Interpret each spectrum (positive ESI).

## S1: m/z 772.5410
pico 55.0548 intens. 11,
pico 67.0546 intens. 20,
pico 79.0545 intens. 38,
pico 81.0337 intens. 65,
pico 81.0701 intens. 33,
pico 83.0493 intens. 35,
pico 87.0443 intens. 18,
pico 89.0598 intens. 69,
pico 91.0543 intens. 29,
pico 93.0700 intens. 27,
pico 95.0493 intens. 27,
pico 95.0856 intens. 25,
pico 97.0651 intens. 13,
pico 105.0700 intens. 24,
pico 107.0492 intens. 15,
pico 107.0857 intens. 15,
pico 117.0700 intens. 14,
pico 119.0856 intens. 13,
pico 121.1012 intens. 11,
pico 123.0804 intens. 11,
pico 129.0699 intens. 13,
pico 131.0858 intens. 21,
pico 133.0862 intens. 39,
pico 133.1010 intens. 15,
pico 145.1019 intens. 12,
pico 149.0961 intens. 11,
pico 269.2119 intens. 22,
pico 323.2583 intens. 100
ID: Ion formula probably C38H78NO14+. The call may need more than this one scan. Estimated probability 0.65. tR 5.7 min.
Peak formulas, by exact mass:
- 55.0548 C4H7+
- 67.0546 C5H7+
- 79.0545 C6H7+
- 81.0337 C5H5O+
- 81.0701 C6H9+
- 83.0493 C5H7O+
- 87.0443 C4H7O2+
- 89.0598 C4H9O2+
- 91.0543 C7H7+
- 93.0700 C7H9+
- 95.0493 C6H7O+
- 95.0856 C7H11+
- 97.0651 C6H9O+
- 105.0700 C8H9+
- 107.0492 C7H7O+
- 107.0857 C8H11+
- 117.0700 C9H9+
- 119.0856 C9H11+
- 121.1012 C9H13+
- 123.0804 C8H11O+
- 129.0699 C10H9+
- 131.0858 C10H11+
- 145.1019 C11H13+
- 149.0961 C10H13O+
- 269.2119 C16H29O3+
- 323.2583 C20H35O3+

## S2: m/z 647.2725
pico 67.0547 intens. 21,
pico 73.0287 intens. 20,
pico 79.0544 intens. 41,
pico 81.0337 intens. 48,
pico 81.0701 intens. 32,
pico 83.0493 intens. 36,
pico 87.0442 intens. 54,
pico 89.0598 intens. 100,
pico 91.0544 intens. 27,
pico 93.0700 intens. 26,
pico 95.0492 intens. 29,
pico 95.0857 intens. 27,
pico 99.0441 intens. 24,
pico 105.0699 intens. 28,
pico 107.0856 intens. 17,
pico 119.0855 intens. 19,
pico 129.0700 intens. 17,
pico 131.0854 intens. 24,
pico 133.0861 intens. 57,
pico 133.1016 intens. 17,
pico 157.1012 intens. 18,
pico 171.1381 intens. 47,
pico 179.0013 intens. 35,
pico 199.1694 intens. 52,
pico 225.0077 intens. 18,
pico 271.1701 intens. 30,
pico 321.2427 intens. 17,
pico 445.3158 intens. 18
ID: Formula candidates: C30H47O13S+ (score 0.72, explains 100%). The first would be C30H46O13S as [M+H]+. Assuming C30H47O13S+: fragments: 321.2427 C20H33O3+, 271.1701 C18H23O2+, 199.1694 C12H23O2+, 179.0013 C5H7O5S+, 171.1381 C10H19O2+, 157.1012 C12H13+, 131.0854 C10H11+, 129.0700 C10H9+, 119.0855 C9H11+, 107.0856 C8H11+, 105.0699 C8H9+, 99.0441 C5H7O2+, 95.0857 C7H11+, 95.0492 C6H7O+, 93.0700 C7H9+, 91.0544 C7H7+, 89.0598 C4H9O2+, 87.0442 C4H7O2+, 83.0493 C5H7O+, 81.0701 C6H9+, 81.0337 C5H5O+, 79.0544 C6H7+, 73.0287 C3H5O2+, 67.0547 C5H7+. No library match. tR 5.7 min.

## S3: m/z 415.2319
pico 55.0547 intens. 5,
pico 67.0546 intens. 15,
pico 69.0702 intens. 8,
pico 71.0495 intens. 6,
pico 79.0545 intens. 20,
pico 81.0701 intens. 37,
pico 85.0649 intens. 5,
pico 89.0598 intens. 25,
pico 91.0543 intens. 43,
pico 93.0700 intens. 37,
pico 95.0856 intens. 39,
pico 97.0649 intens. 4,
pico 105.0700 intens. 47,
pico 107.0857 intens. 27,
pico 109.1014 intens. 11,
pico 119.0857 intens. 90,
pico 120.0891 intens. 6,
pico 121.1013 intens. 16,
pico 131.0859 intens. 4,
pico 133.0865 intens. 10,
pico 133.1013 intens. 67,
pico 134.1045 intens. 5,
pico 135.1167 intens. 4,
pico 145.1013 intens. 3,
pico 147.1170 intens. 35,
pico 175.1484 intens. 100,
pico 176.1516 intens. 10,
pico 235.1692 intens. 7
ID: Likely formula C21H34O8 ([M+H]+, ion C21H35O8+). Estimated probability 0.86. tR 5.7 min.
Structure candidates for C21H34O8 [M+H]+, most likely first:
- 0.11 CC(=O)OC(C)C=CC1=C(C)CC(OC2OC(CO)C(O)C(O)C2O)CC1(C)C (in silico)
- 0.89 other
Peak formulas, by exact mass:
- 55.0547 C4H7+
- 67.0546 C5H7+
- 69.0702 C5H9+
- 71.0495 C4H7O+
- 79.0545 C6H7+
- 81.0701 C6H9+
- 85.0649 C5H9O+
- 89.0598 C4H9O2+
- 91.0543 C7H7+
- 93.0700 C7H9+
- 95.0856 C7H11+
- 105.0700 C8H9+
- 107.0857 C8H11+
- 109.1014 C8H13+
- 119.0857 C9H11+
- 121.1013 C9H13+
- 135.1167 C10H15+
- 147.1170 C11H15+
- 175.1484 C13H19+
- 235.1692 C15H23O2+

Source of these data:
Acquired on: Q Exactive
Run type: blank
Method: C18 RP-UHPLC Q Exactive positive
Title: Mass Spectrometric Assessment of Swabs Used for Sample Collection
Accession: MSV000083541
